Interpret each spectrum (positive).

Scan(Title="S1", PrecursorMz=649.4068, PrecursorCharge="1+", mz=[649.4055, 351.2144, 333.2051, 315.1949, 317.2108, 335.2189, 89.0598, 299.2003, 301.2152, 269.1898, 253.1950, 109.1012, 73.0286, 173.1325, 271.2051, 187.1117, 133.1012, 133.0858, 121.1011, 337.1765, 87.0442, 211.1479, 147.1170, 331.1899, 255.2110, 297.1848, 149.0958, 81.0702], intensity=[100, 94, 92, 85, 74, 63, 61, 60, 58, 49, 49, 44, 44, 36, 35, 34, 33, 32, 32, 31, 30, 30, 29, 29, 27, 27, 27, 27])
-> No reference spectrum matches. No confident formula. Fragments with one fitting formula: 173.1325 C13H17+, 133.1012 C10H13+, 109.1012 C8H13+, 89.0598 C4H9O2+, 73.0286 C3H5O2+. Often a marker: 89.0598 (polyethylene glycol unit); isomers are possible. RT 335 s.

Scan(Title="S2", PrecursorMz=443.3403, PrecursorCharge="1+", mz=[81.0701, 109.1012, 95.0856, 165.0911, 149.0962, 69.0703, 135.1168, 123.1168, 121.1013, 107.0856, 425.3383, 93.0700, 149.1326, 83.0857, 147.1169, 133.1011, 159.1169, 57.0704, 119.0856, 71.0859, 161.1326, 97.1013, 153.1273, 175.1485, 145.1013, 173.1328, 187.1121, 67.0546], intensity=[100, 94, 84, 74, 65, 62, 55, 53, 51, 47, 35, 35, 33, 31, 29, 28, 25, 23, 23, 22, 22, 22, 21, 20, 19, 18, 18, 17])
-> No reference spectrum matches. No confident formula. Fragments with one fitting formula: 135.1168 C10H15+, 109.1012 C8H13+, 95.0856 C7H11+, 81.0701 C6H9+, 69.0703 C5H9+. RT 338 s.

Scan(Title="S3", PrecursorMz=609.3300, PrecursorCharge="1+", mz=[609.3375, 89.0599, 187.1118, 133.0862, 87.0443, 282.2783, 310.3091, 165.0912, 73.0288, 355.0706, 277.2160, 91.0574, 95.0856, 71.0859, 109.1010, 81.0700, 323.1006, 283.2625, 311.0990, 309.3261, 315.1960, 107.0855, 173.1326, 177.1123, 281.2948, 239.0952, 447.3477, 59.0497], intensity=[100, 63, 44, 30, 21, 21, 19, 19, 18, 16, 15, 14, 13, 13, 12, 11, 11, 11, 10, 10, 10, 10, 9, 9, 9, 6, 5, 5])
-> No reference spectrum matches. No confident formula. Fragments with one fitting formula: 95.0856 C7H11+, 89.0599 C4H9O2+, 87.0443 C4H7O2+, 73.0288 C3H5O2+, 71.0859 C5H11+. Often a marker: 89.0599 (polyethylene glycol unit); isomers are possible. RT 336 s.

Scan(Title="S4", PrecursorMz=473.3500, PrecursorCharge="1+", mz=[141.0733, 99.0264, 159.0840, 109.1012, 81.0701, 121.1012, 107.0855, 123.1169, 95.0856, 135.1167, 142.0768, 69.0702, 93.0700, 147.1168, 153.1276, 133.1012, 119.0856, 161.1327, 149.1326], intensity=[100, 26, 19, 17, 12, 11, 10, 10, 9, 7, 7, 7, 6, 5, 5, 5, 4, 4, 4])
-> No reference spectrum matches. No confident formula. Fragments with one fitting formula: 123.1169 C9H15+, 109.1012 C8H13+, 107.0855 C8H11+, 95.0856 C7H11+, 81.0701 C6H9+. RT 338 s.

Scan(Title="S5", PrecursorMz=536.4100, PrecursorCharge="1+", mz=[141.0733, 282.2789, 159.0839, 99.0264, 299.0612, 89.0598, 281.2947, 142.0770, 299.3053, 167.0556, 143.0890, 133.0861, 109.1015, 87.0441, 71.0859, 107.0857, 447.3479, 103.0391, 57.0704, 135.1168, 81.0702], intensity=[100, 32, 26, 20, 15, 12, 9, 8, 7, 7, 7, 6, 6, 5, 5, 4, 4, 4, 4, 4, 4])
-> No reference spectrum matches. No confident formula. Fragments with one fitting formula: 109.1015 C8H13+, 89.0598 C4H9O2+, 87.0441 C4H7O2+. RT 337 s.

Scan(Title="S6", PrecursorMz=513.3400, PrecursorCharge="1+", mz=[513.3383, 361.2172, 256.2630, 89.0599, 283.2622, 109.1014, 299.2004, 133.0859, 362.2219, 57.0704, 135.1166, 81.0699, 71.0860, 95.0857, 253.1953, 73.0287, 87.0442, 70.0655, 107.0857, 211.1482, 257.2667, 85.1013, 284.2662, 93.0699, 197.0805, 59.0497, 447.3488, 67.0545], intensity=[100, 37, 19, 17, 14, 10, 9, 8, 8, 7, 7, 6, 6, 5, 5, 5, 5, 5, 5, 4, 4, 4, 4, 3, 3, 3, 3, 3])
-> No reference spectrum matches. No confident formula. Fragments with one fitting formula: 135.1166 C10H15+, 109.1014 C8H13+, 89.0599 C4H9O2+, 81.0699 C6H9+, 57.0704 C4H9+. Often a marker: 89.0599 (polyethylene glycol unit); isomers are possible. RT 336 s.

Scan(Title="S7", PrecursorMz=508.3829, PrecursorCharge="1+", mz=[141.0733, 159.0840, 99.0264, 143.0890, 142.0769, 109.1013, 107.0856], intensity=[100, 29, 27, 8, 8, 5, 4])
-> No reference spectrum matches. Candidate ion formulas, none certain: C30H54NO3S+ (score 0.14, explains 97%). RT 337 s.

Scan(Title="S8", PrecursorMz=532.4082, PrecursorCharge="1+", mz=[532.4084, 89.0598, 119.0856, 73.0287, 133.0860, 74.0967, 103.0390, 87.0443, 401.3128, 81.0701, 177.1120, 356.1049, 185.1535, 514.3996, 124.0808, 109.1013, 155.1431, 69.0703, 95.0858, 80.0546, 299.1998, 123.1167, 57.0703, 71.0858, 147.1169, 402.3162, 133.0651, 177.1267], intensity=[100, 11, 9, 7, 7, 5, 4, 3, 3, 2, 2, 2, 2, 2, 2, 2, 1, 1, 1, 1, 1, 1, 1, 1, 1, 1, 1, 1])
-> Ion C29H55N3NaO4+, likely [M+Na]+ of C29H55N3O4; structure open. Another ion of the same compound would help confirm this. RT 340 s.

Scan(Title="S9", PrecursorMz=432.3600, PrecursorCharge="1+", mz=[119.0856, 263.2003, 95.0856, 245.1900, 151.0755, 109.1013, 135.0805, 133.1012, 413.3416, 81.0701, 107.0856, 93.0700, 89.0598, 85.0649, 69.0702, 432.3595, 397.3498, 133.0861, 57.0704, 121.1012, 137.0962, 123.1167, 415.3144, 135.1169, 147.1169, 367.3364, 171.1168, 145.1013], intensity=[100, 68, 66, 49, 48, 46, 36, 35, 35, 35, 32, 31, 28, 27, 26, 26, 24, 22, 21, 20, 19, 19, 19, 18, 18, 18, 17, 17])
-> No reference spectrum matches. No confident formula. Fragments with one fitting formula: 133.1012 C10H13+, 119.0856 C9H11+, 109.1013 C8H13+, 95.0856 C7H11+, 81.0701 C6H9+. RT 335 s.

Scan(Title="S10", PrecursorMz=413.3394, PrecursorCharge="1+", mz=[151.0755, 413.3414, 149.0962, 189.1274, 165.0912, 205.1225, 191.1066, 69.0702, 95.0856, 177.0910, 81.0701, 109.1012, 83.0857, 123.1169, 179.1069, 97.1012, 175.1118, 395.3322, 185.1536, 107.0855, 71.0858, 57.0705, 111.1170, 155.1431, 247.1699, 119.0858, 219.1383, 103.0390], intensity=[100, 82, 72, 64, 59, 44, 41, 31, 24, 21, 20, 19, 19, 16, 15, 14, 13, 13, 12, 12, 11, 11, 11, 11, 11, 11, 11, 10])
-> Tentative composition C28H45O2+. A better scan would help confirm this. RT 337 s.
Possible structures for C28H44O2 [M+H]+ (probability): CC(C)=CCCC(C)CCCC(C)=CCCC1(C)CCc2cc(O)c(C)c(C)c2O1 0.22; CC(=CCCC1(C)CCc2c(C)c(O)cc(C)c2O1)CCC=C(C)CCCC(C)C 0.13; C=CC(C(C)CCC=C(C)CCCC(C)C)C1(C)CCc2c(C)c(O)cc(C)c2O1 0.03; other 0.62

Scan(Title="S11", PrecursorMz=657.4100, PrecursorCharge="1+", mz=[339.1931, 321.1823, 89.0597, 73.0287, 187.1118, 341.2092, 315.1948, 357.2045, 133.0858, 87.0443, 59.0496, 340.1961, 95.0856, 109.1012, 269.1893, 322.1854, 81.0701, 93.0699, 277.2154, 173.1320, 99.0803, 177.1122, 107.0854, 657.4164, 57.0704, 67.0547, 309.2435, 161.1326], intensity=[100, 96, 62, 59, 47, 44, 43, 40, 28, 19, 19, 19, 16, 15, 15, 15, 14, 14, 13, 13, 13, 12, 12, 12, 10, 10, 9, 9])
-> Tentative composition C40H58NaO6+. Another ion of the same compound would help confirm this. RT 340 s.

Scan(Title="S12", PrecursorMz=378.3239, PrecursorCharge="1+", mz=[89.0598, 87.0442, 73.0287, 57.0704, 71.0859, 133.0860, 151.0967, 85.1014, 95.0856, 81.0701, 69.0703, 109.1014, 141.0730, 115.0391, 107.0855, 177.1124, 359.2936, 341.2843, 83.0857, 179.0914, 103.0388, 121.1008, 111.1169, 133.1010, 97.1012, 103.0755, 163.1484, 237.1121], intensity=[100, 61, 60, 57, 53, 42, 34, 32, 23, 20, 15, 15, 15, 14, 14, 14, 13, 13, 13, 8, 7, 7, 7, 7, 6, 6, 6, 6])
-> Ion C20H44NO5+, likely [M+NH4]+ of C20H40O5; structure open. A better scan would help confirm this. RT 339 s.
Possible structures for C20H40O5 [M+NH4]+ (probability): CCCCCCCCCCCCCOCCOCCOCCOC=O (in silico) 0.12; other 0.88

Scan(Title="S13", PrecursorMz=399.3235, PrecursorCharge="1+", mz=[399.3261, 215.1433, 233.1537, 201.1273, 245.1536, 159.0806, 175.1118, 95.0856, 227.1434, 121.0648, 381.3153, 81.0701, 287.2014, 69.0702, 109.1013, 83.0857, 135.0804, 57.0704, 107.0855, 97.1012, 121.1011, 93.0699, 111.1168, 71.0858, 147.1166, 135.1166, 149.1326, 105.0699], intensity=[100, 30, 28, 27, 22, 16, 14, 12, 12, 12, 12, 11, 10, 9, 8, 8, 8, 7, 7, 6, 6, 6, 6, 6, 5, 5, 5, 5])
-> Tentative composition C27H43O2+. RT 335 s.
Possible structures for C27H42O2 [M+H]+ (probability): CC(C)CCCC(C)C1CCC2C3=C(CCC21C)C1(C)CCC(O)CC1=CC3=O 0.20; other 0.80

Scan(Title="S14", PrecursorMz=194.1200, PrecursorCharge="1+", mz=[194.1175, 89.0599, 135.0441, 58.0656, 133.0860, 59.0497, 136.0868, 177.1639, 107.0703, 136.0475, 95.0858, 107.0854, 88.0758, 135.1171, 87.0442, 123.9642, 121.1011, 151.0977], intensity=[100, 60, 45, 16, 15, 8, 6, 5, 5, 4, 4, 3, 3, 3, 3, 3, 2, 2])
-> Ion C11H16NO2+, likely [M+H]+ of C11H15NO2; structure open. RT 338 s.
Possible structures for C11H15NO2 [M+H]+ (probability): 4-[2-(methylamino)propyl]benzoic acid, CNC(C)Cc1ccc(C(=O)O)cc1 0.11; other 0.89

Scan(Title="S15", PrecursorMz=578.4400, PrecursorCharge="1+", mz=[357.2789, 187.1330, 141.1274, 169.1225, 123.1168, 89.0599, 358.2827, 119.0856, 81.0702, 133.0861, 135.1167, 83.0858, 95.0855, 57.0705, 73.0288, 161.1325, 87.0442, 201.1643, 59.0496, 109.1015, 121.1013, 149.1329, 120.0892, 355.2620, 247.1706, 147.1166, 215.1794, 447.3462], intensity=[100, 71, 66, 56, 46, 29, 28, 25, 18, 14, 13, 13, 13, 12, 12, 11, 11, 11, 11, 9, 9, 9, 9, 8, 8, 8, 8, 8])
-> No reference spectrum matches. No confident formula. Fragments with one fitting formula: 135.1167 C10H15+, 123.1168 C9H15+, 119.0856 C9H11+, 89.0599 C4H9O2+, 81.0702 C6H9+. Often a marker: 89.0599 (polyethylene glycol unit); isomers are possible. RT 336 s.

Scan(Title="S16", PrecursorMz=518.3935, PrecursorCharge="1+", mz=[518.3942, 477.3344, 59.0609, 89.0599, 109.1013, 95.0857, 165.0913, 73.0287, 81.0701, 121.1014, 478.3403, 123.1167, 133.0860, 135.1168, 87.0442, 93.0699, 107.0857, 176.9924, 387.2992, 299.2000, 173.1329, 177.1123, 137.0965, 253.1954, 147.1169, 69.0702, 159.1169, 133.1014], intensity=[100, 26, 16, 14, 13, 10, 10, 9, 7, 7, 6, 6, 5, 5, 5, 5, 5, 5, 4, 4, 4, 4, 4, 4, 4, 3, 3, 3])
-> Tentative composition C28H53N3NaO4+. Another ion of the same compound would help confirm this. RT 335 s.

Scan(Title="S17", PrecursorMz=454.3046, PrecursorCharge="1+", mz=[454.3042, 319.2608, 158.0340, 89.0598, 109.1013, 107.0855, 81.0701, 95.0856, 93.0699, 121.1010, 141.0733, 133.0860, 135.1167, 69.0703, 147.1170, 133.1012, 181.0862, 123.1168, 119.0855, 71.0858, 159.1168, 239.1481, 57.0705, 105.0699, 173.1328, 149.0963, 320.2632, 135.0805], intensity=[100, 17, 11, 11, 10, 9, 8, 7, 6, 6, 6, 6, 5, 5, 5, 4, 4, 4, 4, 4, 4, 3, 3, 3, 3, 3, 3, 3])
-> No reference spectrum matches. No confident formula. Fragments with one fitting formula: 109.1013 C8H13+, 107.0855 C8H11+, 95.0856 C7H11+, 89.0598 C4H9O2+, 81.0701 C6H9+. Often a marker: 89.0598 (polyethylene glycol unit); isomers are possible. RT 339 s.

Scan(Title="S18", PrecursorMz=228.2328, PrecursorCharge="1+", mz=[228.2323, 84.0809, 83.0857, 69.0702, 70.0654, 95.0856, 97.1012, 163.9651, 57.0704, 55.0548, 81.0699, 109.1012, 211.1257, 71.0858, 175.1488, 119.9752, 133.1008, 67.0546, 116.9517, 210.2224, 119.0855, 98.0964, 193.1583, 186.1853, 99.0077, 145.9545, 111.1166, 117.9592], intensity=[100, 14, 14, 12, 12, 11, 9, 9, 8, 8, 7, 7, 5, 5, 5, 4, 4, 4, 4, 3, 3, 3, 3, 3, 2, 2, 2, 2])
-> Ion C14H30NO+, likely [M+H]+ of C14H29NO; structure open. RT 339 s.

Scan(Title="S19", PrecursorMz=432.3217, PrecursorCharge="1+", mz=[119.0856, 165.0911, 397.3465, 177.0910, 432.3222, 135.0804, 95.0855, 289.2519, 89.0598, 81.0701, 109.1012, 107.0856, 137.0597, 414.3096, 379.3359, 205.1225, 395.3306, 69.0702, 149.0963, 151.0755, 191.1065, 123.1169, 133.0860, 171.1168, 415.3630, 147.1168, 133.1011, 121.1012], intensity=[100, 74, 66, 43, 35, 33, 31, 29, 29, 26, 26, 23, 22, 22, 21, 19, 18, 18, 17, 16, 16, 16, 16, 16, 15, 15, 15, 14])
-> Tentative composition C27H43O4+. The selected precursor is its M+1 isotope peak. RT 340 s.

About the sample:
Organism: Rattus norvegicus
Instrument: Q Exactive
Preparation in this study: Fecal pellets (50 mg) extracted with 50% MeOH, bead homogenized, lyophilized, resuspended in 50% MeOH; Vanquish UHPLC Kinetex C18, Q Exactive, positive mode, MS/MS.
This injection: material: feces
Project: ONR RatStudy
Repository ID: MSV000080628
